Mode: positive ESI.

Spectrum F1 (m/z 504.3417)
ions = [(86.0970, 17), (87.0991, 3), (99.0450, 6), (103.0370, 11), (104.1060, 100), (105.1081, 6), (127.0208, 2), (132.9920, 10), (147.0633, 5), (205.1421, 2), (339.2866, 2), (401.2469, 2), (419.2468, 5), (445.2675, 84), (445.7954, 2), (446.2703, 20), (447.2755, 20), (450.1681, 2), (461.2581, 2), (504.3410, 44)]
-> A weak lead: LPC O-16:0, C24H52NO6P, [M+Na]+. This scan alone may not settle the call. Confidence 0.53. RT = 195 s.
Peak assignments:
86.0970 C5H12N+
104.1060 C5H14NO+
445.2675 C21H43NaO6P+ (loss of C3H9N)
504.3410 C24H52NNaO6P+ precursor

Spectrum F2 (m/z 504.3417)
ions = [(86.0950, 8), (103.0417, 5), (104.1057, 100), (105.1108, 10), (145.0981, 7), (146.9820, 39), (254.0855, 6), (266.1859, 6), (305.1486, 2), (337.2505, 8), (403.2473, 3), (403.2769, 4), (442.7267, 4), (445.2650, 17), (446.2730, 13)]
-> The ion is C24H52NNaO6P+. This scan alone may not settle the call. RT = 196 s

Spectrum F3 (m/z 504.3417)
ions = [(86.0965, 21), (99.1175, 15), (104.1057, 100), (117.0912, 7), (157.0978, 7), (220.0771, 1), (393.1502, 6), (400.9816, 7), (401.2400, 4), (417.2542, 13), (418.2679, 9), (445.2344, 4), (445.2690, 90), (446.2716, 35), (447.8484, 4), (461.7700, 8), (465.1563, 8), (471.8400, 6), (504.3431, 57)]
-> The ion is C24H52NNaO6P+. This scan alone may not settle the call. RT = 196 s

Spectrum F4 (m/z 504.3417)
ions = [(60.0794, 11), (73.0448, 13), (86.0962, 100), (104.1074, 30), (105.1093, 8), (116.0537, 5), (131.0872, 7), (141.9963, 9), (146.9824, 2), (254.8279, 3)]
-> A weak lead: LPC O-16:0, C24H52NO6P, [M+Na]+. Confidence 0.56. RT = 195 s.
Peak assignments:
86.0962 C5H12N+
104.1074 C5H14NO+

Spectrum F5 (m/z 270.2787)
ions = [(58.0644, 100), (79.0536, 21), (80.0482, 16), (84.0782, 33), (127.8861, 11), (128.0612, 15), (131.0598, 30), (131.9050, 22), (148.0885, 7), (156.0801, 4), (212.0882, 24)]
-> The ion is C17H36NO+. This scan alone may not settle the call. RT = 196 s

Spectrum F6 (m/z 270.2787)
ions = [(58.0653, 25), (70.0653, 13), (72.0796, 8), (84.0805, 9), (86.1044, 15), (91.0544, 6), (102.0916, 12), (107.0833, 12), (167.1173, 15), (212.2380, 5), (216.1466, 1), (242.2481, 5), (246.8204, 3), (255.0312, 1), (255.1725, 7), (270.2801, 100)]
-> Ion formula probably C17H36NO+. Confidence 0.83. RT = 195 s.
Peak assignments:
58.0653 C3H8N+
70.0653 C4H8N+
84.0805 C5H10N+
102.0916 C5H12NO+
212.2380 C14H30N+ (loss of C3H6O)
242.2481 C15H32NO+ (loss of C2H4)
270.2801 C17H36NO+ precursor

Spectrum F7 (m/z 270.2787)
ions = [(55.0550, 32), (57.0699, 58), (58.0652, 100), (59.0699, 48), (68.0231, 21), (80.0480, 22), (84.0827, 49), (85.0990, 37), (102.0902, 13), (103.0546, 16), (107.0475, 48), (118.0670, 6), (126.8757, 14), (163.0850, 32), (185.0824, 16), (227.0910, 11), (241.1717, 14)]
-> The ion is C17H36NO+. Some main peaks are unassigned, so the spectrum may be mixed. RT = 197 s

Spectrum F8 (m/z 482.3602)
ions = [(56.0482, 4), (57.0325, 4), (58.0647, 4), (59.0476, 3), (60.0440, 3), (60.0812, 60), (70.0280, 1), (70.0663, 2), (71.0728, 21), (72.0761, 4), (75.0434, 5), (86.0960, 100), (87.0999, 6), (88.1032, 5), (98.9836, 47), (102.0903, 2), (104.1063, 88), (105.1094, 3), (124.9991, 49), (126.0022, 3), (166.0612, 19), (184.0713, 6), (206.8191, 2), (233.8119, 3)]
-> C24H53NO6P+; most likely C24H52NO6P as [M+H]+. No structure assigned. Likely class: Glycerophospholipids. Confidence 0.82. RT = 195 s.
Peak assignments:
57.0325 C3H5O+
58.0647 C3H8N+
60.0812 C3H10N+
75.0434 C3H7O2+
86.0960 C5H12N+
98.9836 H4O4P+
104.1063 C5H14NO+
124.9991 C2H6O4P+

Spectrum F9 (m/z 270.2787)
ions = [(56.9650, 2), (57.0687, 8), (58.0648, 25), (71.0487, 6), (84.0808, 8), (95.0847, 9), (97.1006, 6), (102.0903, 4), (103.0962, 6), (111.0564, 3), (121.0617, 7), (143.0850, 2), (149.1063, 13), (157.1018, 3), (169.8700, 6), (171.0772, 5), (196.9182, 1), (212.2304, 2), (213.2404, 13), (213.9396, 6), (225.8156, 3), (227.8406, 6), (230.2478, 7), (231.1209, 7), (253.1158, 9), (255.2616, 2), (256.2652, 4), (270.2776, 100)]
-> C17H36NO+; most likely C17H35NO as [M+H]+. No structure assigned. RT = 197 s

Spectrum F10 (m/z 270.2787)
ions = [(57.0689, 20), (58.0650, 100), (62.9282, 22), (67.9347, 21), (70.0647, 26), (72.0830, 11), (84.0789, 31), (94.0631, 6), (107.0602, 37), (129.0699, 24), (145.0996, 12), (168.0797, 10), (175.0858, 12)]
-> Ion formula probably C17H36NO+. RT = 195 s

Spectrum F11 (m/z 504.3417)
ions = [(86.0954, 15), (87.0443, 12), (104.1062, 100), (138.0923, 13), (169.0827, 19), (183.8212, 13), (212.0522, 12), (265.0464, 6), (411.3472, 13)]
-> A weak lead: LPC O-16:0, C24H52NO6P, [M+Na]+. Confidence 0.65. RT = 196 s.
Peak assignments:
86.0954 C5H12N+
87.0443 C4H7O2+
104.1062 C5H14NO+
169.0827 C7H14NaO3+

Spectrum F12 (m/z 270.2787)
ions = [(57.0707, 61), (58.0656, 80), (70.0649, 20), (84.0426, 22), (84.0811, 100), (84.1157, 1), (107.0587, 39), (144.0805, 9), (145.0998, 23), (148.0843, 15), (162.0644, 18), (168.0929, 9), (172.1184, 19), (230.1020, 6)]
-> C17H36NO+; most likely C17H35NO as [M+H]+. No structure assigned. Confidence 0.75. RT = 194 s.
Peak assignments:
57.0707 C4H9+
58.0656 C3H8N+
70.0649 C4H8N+
84.0811 C5H10N+

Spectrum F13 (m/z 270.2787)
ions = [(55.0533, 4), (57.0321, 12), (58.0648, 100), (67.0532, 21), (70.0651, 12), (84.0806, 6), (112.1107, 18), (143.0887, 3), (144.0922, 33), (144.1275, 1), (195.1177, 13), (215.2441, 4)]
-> Ion formula probably C17H36NO+. Confidence 0.69. RT = 195 s.
Peak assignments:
55.0533 C4H7+
58.0648 C3H8N+
70.0651 C4H8N+
84.0806 C5H10N+

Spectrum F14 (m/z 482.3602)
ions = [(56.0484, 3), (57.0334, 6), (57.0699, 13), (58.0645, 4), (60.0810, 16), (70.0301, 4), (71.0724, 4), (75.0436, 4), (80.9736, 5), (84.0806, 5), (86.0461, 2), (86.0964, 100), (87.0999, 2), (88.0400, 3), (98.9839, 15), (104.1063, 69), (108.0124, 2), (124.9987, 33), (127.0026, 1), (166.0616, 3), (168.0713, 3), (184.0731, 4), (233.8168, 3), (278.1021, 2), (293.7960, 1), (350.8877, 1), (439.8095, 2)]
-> C24H53NO6P+; most likely C24H52NO6P as [M+H]+. No structure assigned. Likely class: Glycerophospholipids. Confidence 0.80. RT = 196 s.
Peak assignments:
57.0334 C3H5O+
57.0699 C4H9+
58.0645 C3H8N+
60.0810 C3H10N+
75.0436 C3H7O2+
80.9736 H2O3P+
84.0806 C5H10N+
86.0964 C5H12N+
98.9839 H4O4P+
104.1063 C5H14NO+

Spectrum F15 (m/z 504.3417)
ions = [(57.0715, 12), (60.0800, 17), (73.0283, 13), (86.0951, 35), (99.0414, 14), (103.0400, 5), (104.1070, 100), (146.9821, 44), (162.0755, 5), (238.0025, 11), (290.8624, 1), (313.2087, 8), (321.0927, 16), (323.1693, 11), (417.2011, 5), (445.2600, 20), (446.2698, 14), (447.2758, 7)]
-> A weak lead: LPC O-16:0, C24H52NO6P, [M+Na]+. Confidence 0.54. RT = 195 s.
Peak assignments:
60.0800 C3H10N+
73.0283 C3H5O2+
99.0414 C3H8NaO2+
104.1070 C5H14NO+
146.9821 C2H5NaO4P+

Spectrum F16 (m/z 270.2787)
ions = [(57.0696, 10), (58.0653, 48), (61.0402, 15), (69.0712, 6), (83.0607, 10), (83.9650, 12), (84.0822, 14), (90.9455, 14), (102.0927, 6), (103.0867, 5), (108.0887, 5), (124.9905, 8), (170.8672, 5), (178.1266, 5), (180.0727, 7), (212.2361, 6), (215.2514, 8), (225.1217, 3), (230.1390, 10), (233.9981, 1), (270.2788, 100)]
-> The ion is C17H36NO+. This scan alone may not settle the call. RT = 196 s

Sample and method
Species: Tunicata
Instrument: 6545 Q-TOF LC/MS
Preparation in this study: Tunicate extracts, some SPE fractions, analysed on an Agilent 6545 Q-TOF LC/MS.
Material: tunicate
Method: Agilent 6545 Q-TOF LC/MS
Dataset: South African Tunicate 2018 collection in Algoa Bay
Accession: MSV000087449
